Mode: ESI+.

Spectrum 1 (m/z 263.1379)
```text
	67.054	5.7 = C5H7+
	69.070	3.9
	70.065	100.0 = C4H8N+
	81.070	6.6 = C6H9+
	86.096	26.7 = C5H12N+
	93.070	2.5
	95.085	5.0 = C7H11+
	109.101	3.1
	119.085	2.3
	150.058	3.2
	245.226	4.5
	263.139	22.0 = C14H19N2O3+ (precursor)
```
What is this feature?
Likely Prolylyphenylalanine, O=C(O)C(Cc1ccccc1)NC(=O)C1CCCN1 or a close isomer (C14H18N2O3, [M+H]+). Likely class: Carboxylic acids and derivatives. (p = 0.78). RT 1.4 min.
Candidates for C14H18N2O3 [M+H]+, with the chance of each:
78% Prolylyphenylalanine, O=C(O)C(Cc1ccccc1)NC(=O)C1CCCN1
22% none of these

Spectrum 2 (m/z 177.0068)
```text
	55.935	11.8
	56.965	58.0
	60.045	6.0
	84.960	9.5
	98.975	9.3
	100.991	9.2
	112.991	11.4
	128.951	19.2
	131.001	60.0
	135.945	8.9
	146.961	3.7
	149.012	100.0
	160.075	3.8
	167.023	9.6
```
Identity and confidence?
Reads as inorganic or metal-containing ion. (p = 0.80). RT 1.3 min.

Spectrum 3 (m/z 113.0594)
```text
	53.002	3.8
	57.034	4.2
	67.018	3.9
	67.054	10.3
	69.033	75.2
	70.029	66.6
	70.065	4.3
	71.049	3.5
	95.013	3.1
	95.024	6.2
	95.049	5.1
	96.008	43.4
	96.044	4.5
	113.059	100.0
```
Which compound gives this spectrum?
Ion C6H9O2+, likely [M+H]+ of C6H8O2; structure open. RT 1.2 min.

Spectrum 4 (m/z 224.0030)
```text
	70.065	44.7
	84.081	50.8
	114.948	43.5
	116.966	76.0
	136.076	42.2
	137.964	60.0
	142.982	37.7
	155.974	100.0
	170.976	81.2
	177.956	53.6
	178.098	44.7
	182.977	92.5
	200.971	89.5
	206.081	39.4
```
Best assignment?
Reads as inorganic or metal-containing ion. (p = 0.80). RT 1.3 min.

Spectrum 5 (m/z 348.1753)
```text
	60.045	47.3 = C2H6NO+
	70.065	39.0 = C4H8N+
	84.044	49.0 = C4H6NO+
	86.096	79.5 = C5H12N+
	102.055	23.6 = C4H8NO2+
	126.055	55.2 = C6H8NO2+
	132.102	27.9 = C6H14NO2+
	136.062	25.0
	136.075	23.1 = C8H10NO+
	144.065	24.6 = C6H10NO3+
	154.050	19.2 = C7H8NO3+
	171.076	21.7 = C7H11N2O3+
	189.087	79.4 = C7H13N2O4+
	217.082	100.0 = C8H13N2O5+
```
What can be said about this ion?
Tentatively Ser-Glu-Ile, CCC(C)C(NC(=O)C(CCC(=O)O)NC(=O)C(N)CO)C(=O)O or a related isomer (C14H25N3O7, [M+H]+). (p = 0.51). RT 1.2 min.
Candidates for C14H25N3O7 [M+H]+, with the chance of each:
12% Ser-Glu-Ile, CCC(C)C(NC(=O)C(CCC(=O)O)NC(=O)C(N)CO)C(=O)O
12% Ser-Glu-Leu, CC(C)CC(NC(=O)C(CCC(=O)O)NC(=O)C(N)CO)C(=O)O
76% none of these

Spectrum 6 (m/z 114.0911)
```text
	55.054	1.2 = C4H7+ loss of C2H5NO
	68.049	4.3 = C4H6N+ loss of C2H6O
	69.070	8.4 = C5H9+ loss of CH3NO
	72.044	1.6 = C3H6NO+ loss of C3H6
	72.081	1.1 = C4H10N+ loss of C2H2O
	72.937	12.5
	79.054	12.3 = C6H7+ loss of H2O + NH3
	86.060	1.2 = C4H8NO+ loss of C2H4
	86.071	3.1
	86.096	1.0 = C5H12N+ loss of CO
	90.948	3.2
	96.081	8.5 = C6H10N+ loss of H2O
	97.065	2.8 = C6H9O+ loss of NH3
	114.091	100.0 = C6H12NO+ (precursor)
```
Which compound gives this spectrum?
[M+H]+ of C6H11NO; best candidate, uncertain: Caprolactam, OC1=NCCCCC1. (p = 0.53). RT 1.2 min.
Candidates, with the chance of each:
53% Caprolactam, OC1=NCCCCC1 as [M+H]+
4% Aminocaproic acid, NCCCCCC(=O)O as [M+H-H2O]+
43% none of these

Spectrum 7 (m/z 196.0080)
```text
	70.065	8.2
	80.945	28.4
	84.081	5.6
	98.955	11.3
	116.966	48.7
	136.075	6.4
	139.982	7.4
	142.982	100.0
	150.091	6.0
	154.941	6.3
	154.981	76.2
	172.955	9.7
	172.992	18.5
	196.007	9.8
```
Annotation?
Reads as inorganic or metal-containing ion. (p = 0.80). RT 1.1 min.

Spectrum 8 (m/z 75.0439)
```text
	56.965	6.2
	57.034	100.0 = C3H5O+ loss of H2O
	58.029	5.2
	58.037	2.4
	75.044	15.7 = C3H7O2+ (precursor)
```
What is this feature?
Ion C3H7O2+, likely [M+H]+ of C3H6O2; structure open. (p = 0.98). RT 1.4 min.
Candidates, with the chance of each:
21% propionate, CCC(=O)O as [M+H]+
13% Reuterin, O=CCCO as [M+H]+
11% Hydroxyacetone, CC(=O)CO as [M+H]+
5% Glycerol, OCC(O)CO as [M+H-H2O]+
50% none of these

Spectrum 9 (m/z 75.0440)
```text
	56.965	4.3
	57.034	100.0 = C3H5O+ loss of H2O
	58.029	3.5
	58.037	2.1
	75.044	15.7 = C3H7O2+ (precursor)
```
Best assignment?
Ion C3H7O2+, likely [M+H]+ of C3H6O2; structure open. (p = 0.98). RT 1.2 min.
Candidates, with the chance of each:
21% propionate, CCC(=O)O as [M+H]+
13% Reuterin, O=CCCO as [M+H]+
11% Hydroxyacetone, CC(=O)CO as [M+H]+
5% Glycerol, OCC(O)CO as [M+H-H2O]+
50% none of these

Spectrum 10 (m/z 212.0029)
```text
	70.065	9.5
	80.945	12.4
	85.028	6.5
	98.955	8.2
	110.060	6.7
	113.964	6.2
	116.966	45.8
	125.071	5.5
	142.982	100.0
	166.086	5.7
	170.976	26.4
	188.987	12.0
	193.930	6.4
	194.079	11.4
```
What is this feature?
By mass alone: 85.028 C4H5O2+. RT 1.4 min.

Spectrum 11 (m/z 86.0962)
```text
	53.002	1.0
	56.965	1.7
	57.058	1.4
	58.065	3.3 = C3H8N+ loss of C2H4
	68.049	1.2
	69.033	4.3
	69.070	11.4 = C5H9+ loss of NH3
	75.010	0.8
	86.096	100.0 = C5H12N+ (precursor)
```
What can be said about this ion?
Ion C5H12N+, likely [M+H]+ of C5H11N; structure open. (p = 0.80). RT 1.4 min.
Candidates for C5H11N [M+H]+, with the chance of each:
9% pentan-2-imine, CCCC(C)=N
6% Piperidine, C1CCNCC1
3% 2-methylbutan-1-imine, CCC(C)C=N
82% none of these

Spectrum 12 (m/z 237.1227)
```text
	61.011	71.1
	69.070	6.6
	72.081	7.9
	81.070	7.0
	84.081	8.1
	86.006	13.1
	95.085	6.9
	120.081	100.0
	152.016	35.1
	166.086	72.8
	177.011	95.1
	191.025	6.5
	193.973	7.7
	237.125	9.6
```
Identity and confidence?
Ion C12H17N2O3+, likely [M+H]+ of C12H16N2O3; structure open. RT 1.1 min.

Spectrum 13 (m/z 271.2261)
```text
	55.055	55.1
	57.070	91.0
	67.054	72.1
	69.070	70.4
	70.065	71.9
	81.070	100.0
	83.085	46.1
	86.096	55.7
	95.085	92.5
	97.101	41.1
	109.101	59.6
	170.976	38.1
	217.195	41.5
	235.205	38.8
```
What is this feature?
Mass differences fit 2 H2O to 235.205, 3 H2O to 217.195. By mass alone: 109.101 C8H13+, 97.101 C7H13+, 95.085 C7H11+, 83.085 C6H11+, 81.070 C6H9+, 70.065 C4H8N+, 69.070 C5H9+, 67.054 C5H7+, 57.070 C4H9+, 55.055 C4H7+. Commonly read as 70.065 (proline immonium), though other structures fit. RT 1.2 min.

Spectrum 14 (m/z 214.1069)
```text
	56.965	27.3
	61.011	28.0
	69.070	26.7 = C5H9+
	70.065	48.8 = C4H8N+
	72.081	34.0 = C4H10N+
	81.070	28.6 = C6H9+
	84.044	35.0 = C4H6NO+
	86.096	37.8 = C5H12N+
	95.085	31.5 = C7H11+
	98.060	27.3 = C5H8NO+
	116.966	29.1
	144.978	69.3
	168.065	28.6 = C8H10NO3+ loss of C2H6O
	214.106	100.0 = C10H16NO4+ (precursor)
```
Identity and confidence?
Composition C10H16NO4+; not identified further. (p = 0.99). RT 1.2 min.

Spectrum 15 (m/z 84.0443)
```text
	55.055	0.9
	56.050	32.6 = C3H6N+ loss of CO
	67.054	1.3
	84.044	100.0 = C4H6NO+ (precursor)
```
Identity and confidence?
Ion C4H6NO+, likely [M+H]+ of C4H5NO; structure open. (p = 0.80). RT 1.2 min.

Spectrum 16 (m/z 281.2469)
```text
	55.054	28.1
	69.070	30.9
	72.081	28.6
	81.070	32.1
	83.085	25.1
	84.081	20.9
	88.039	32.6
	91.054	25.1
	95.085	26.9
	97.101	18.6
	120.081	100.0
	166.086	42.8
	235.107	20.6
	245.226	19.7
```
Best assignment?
Mass differences fit 2 H2O to 245.226. By mass alone: 97.101 C7H13+, 95.085 C7H11+, 83.085 C6H11+, 81.070 C6H9+, 72.081 C4H10N+, 69.070 C5H9+, 55.054 C4H7+. RT 1.2 min.

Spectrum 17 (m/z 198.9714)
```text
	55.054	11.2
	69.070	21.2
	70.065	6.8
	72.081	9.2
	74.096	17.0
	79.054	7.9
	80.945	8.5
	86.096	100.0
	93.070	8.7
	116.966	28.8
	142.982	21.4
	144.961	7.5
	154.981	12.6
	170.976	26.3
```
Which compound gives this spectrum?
Mass differences fit CO to 170.976, CO2 to 154.981. RT 1.2 min.

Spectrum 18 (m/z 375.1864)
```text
	70.065	100.0 = C4H8N+
	72.081	49.7 = C4H10N+
	83.060	21.2 = C4H7N2+
	84.044	80.7 = C4H6NO+
	84.081	56.1 = C5H10N+
	86.096	73.3 = C5H12N+
	87.055	28.9 = C3H7N2O+
	102.055	42.9 = C4H8NO2+
	129.102	30.7 = C6H13N2O+
	136.076	40.6 = C8H10NO+
	183.113	21.3 = C9H15N2O2+
	216.099	24.4
	244.092	42.6 = C9H14N3O5+
	244.165	42.8 = C11H22N3O3+
```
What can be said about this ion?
Tentatively Asn-Glu-Ile, CCC(C)C(NC(=O)C(CCC(=O)O)NC(=O)C(N)CC(N)=O)C(=O)O or a related isomer (C15H26N4O7, [M+H]+). (p = 0.52). RT 1.2 min.
Candidates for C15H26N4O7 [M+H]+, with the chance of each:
34% Asn-Glu-Ile, CCC(C)C(NC(=O)C(CCC(=O)O)NC(=O)C(N)CC(N)=O)C(=O)O
3% Asn-Glu-Leu, CC(C)CC(NC(=O)C(CCC(=O)O)NC(=O)C(N)CC(N)=O)C(=O)O
63% none of these

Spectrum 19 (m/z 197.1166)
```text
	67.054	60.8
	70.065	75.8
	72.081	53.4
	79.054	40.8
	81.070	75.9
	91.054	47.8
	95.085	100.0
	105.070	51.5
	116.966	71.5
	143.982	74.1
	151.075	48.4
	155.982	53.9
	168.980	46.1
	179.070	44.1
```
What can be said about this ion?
Mass differences fit C2H6O to 151.075. By mass alone: 105.070 C8H9+, 95.085 C7H11+, 91.054 C7H7+, 81.070 C6H9+, 79.054 C6H7+, 72.081 C4H10N+, 67.054 C5H7+. Commonly read as 91.054 (benzyl or tropylium), though other structures fit. RT 1.4 min.

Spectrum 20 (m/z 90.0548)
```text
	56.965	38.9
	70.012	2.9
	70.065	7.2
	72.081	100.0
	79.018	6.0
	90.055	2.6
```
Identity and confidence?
Composition C3H8NO2+; not identified further. Some main peaks are unassigned, so the spectrum may be mixed. RT 1.5 min.

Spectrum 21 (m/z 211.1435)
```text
	67.054	11.8 = C5H7+
	70.065	66.7 = C4H8N+
	81.033	10.9 = C5H5O+
	81.070	15.8 = C6H9+
	86.096	36.2 = C5H12N+
	91.054	9.0 = C7H7+
	95.049	8.6 = C6H7O+
	95.085	12.9 = C7H11+
	98.060	20.3 = C5H8NO+
	137.046	11.8
	141.985	11.5
	183.149	9.5 = C10H19N2O+ loss of CO
	193.972	12.5
	211.144	100.0 = C11H19N2O2+ (precursor)
```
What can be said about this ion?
Likely Cyclo(proline-leucine), CC(C)CC1NC(=O)C2CCCN2C1=O or a close isomer (C11H18N2O2, [M+H]+). Likely class: Carboxylic acids and derivatives. (p = 0.83). RT 1.1 min.
Candidates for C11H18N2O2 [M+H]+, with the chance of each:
48% Cyclo(proline-leucine), CC(C)CC1NC(=O)C2CCCN2C1=O
52% none of these

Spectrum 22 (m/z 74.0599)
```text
	56.050	88.7 = C3H6N+ loss of H2O
	57.034	30.4 = C3H5O+ loss of NH3
	74.060	100.0 = C3H8NO+ (precursor)
```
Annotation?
[M+H]+ of C3H7NO; best candidate, uncertain: Aminoacetone, CC(=O)CN. (p = 0.52). RT 1.3 min.
Candidates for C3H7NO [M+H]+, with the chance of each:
52% Aminoacetone, CC(=O)CN
48% none of these

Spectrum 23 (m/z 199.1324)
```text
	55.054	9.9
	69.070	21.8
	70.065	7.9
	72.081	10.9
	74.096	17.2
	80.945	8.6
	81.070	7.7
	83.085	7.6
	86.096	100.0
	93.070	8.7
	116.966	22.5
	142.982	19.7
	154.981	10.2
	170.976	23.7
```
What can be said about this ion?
By mass alone: 93.070 C7H9+, 83.085 C6H11+, 81.070 C6H9+, 74.096 C4H12N+, 69.070 C5H9+, 55.054 C4H7+. RT 1.1 min.

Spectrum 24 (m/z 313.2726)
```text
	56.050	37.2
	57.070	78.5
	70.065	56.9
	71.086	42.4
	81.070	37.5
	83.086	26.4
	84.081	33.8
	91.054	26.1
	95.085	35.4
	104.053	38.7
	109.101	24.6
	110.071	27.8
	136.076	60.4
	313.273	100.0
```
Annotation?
By mass alone: 110.071 C5H8N3+, 109.101 C8H13+, 95.085 C7H11+, 91.054 C7H7+, 84.081 C5H10N+, 83.086 C6H11+, 81.070 C6H9+, 71.086 C5H11+, 70.065 C4H8N+, 57.070 C4H9+, 56.050 C3H6N+. Commonly read as 110.071 (histidine immonium), 91.054 (benzyl or tropylium), 84.081 (lysine or pipecolate immonium), though other structures fit. RT 1.2 min.

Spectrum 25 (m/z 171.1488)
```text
	55.054	41.4 = C4H7+
	69.070	12.0 = C5H9+
	72.044	85.6 = C3H6NO+ loss of C6H13N
	72.081	21.3 = C4H10N+ loss of C5H9NO
	80.945	17.8
	83.085	30.3 = C6H11+ loss of C3H8N2O
	86.096	10.5 = C5H12N+ loss of C4H7NO
	89.071	82.6 = C3H9N2O+ loss of C6H10
	97.101	9.5 = C7H13+ loss of C2H6N2O
	98.955	10.2
	116.966	63.2
	125.096	10.4 = C8H13O+ loss of CH6N2
	142.982	55.3
	171.149	100.0 = C9H19N2O+ (precursor)
```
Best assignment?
Ion C9H19N2O+, likely [M+H]+ of C9H18N2O; structure open. (p = 0.84). RT 1.4 min.
Candidates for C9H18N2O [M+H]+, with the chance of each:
16% 3-Cyclohexyl-1,1-dimethylurea, CN(C)C(=O)NC1CCCCC1
84% none of these

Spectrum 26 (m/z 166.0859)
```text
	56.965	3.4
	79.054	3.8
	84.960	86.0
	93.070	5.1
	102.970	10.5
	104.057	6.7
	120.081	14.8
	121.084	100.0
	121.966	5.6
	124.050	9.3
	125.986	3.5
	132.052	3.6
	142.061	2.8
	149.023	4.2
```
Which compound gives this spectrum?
Tentative composition C9H12NO2+. Some main peaks are unassigned, so the spectrum may be mixed. RT 1.2 min.

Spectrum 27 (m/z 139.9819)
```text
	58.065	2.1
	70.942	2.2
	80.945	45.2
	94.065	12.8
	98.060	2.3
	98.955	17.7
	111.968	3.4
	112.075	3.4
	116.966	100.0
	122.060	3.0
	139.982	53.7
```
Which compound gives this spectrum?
Reads as inorganic or metal-containing ion. (p = 0.80). RT 1.3 min.

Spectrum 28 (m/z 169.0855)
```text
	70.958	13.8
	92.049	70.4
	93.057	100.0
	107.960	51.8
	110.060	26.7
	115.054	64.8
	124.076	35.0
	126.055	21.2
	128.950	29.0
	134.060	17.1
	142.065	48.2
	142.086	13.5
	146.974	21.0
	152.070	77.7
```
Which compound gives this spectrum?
Tentative composition C9H13O3+. A better scan would help confirm this. Some main peaks are unassigned, so the spectrum may be mixed. RT 1.1 min.

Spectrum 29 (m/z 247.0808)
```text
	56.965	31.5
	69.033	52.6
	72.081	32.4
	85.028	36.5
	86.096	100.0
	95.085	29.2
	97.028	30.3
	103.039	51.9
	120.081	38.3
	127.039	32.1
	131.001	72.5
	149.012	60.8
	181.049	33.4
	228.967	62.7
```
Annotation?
Mass differences fit C6H10O5 to 85.028. By mass alone: 127.039 C6H7O3+, 120.081 C8H10N+, 103.039 C4H7O3+, 97.028 C5H5O2+, 85.028 C4H5O2+, 72.081 C4H10N+, 69.033 C4H5O+. Commonly read as 120.081 (phenylalanine immonium), though other structures fit. RT 1.2 min.

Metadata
Organism: Mus musculus
Acquired on: Q Exactive
Health: uninfected
Material: stomach tissue
Stomach position: right
Method: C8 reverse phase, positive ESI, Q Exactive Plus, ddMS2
Time: 89 days
Title: Mice GIMap Stomach Positive
